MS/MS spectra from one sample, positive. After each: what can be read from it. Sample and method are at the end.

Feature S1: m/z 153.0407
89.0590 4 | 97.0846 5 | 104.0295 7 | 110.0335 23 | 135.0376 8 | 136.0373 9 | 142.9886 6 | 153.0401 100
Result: Tentative composition C5H5N4O2+. Confidence 0.66. tR 0.8 min.
Ranked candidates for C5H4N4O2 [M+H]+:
  Oxypurinol, O=c1nc2[nH][nH]cc-2c(=O)[nH]1 (49%)
  1-hydroxy-7H-purin-8-one, O=c1nc2ncn(O)cc-2[nH]1 (3%)
  something else (48%)
Fragment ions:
  110.0335: C4H4N3O+ loss of HNCO
  136.0373: C5H4N4O+•
  153.0401: C5H5N4O2+ (precursor)

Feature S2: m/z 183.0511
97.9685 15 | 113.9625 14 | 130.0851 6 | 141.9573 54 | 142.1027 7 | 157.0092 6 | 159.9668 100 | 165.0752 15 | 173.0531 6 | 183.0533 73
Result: Reads as inorganic or metal-containing ion. Confidence 0.80. tR 0.8 min.

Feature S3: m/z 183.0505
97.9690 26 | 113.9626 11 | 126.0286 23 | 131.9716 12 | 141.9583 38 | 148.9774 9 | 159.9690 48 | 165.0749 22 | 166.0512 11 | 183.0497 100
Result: Tentative composition C6H7N4O3+. This scan alone may not settle the call. Some main peaks are unassigned, so the spectrum may be mixed. tR 0.8 min.

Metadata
Source: Homo sapiens
Instrument: maXis impact HD
Study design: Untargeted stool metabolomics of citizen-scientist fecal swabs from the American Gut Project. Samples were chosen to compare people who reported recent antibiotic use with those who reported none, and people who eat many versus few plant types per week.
Extract: 90% ethanol-water
Method: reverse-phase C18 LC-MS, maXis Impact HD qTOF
Material: stool (fecal swab)
Study: American Gut Phase 1 - Metabolomics
